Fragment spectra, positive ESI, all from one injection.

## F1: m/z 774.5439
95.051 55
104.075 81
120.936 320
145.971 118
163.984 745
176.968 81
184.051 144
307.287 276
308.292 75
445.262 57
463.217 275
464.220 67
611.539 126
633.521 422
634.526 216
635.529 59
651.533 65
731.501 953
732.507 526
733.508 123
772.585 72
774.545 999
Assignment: A weak lead: PE O-38:5, C43H78NO7P, [M+Na]+. Another ion of the same compound would help confirm this. (p = 0.66). Elutes at 12.1 min.
Annotated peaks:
633.521 C41H70NaO3+
731.501 C41H73NaO7P+ loss of C2H5N
732.507 C41H74NaO7P+•
774.545 precursor

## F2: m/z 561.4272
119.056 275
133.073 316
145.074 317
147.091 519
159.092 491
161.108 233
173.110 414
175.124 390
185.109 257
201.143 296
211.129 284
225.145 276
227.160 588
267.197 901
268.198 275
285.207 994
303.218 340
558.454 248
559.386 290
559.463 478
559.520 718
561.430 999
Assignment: Fragments with one fitting formula: 161.108 C10H13N2+. Elutes at 10.3 min.

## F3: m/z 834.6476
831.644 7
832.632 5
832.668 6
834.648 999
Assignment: Best ion formula, uncertain: C47H89NNaO9+. Another ion of the same compound would help confirm this. Elutes at 11.2 min.

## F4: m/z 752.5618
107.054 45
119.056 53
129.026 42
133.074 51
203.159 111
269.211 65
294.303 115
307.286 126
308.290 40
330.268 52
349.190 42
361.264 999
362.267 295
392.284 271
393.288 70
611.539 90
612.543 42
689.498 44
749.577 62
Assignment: Best ion formula, uncertain: C43H79NO7P+. This scan alone may not settle the call. Elutes at 12.2 min.

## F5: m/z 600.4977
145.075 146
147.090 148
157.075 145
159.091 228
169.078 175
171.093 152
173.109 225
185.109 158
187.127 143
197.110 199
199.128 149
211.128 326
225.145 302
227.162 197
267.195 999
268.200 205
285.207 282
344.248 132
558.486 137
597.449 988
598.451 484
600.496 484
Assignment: Precursor loses C2H2O to 558.486. Elutes at 10.4 min.

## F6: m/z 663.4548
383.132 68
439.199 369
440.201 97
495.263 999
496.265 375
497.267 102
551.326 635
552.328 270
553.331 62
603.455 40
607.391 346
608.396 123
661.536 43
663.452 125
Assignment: The ion is C42H64O4P+. This scan alone may not settle the call. Elutes at 11.0 min.

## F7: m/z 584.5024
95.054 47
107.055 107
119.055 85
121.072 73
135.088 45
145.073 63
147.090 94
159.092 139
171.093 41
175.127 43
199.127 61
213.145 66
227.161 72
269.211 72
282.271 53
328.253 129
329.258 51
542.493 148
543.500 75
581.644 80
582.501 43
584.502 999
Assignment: Unassigned. Elutes at 11.9 min.

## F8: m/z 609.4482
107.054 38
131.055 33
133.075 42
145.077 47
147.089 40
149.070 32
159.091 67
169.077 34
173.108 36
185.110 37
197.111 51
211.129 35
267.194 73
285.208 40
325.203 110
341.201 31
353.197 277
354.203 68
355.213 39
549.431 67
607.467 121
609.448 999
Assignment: Fragments with one fitting formula: 145.077 C9H9N2+. Elutes at 10.4 min.

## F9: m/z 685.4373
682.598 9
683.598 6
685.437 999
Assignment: The ion is C42H63NaO4P+. Another ion of the same compound would help confirm this. Elutes at 11.0 min.

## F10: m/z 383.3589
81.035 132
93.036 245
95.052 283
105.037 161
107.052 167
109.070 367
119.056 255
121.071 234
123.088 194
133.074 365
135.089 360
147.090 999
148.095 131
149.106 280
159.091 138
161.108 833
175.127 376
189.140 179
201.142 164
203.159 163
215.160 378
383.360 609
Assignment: Fragments with one fitting formula: 161.108 C10H13N2+. Elutes at 10.5 min.

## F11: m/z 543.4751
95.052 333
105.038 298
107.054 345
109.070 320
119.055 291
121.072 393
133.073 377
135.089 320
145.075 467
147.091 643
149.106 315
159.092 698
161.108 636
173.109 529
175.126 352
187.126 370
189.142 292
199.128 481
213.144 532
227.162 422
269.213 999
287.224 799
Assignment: Not annotated. Elutes at 11.3 min.

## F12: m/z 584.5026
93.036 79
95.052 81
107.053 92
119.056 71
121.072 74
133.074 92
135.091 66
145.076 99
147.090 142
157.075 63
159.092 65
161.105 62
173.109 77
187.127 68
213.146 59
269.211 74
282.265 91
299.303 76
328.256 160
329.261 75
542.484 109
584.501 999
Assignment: Fragments with one fitting formula: 145.076 C9H9N2+. Elutes at 11.3 min.

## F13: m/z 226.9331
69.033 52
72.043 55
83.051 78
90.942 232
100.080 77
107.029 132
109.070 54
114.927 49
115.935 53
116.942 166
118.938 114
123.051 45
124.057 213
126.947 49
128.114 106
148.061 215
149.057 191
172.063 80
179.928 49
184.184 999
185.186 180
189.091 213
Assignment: Reads as inorganic or metal-containing ion. This scan alone may not settle the call. (p = 0.78). Elutes at 12.2 min.

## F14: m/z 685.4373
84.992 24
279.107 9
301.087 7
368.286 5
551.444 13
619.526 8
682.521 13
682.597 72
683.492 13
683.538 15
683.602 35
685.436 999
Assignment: Best ion formula, uncertain: C42H63NaO4P+. Another ion of the same compound would help confirm this. Elutes at 10.9 min.

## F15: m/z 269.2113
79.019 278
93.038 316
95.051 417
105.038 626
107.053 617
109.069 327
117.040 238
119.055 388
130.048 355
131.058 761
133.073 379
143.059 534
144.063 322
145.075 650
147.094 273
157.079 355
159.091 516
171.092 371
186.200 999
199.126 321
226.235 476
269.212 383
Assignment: Not annotated. Elutes at 11.3 min.

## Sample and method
Sample origin: Sarcophyton glaucum
Acquired on: maXis
Preparation in this study: Dried coral extracted with dichloromethane-methanol (1:1); internal standard added; reverse-phase C18 LC, ESI positive, maXis QTOF.
Latitude and longitude as deposited: 7.21 N, 134.38 E
Extract: dichloromethane-methanol (1:1)
Method: C18 reverse phase, ESI positive, maXis
Genotype: clade D
Material: soft coral tissue, dried
Data set: Sarcophyton coral samples from Palau
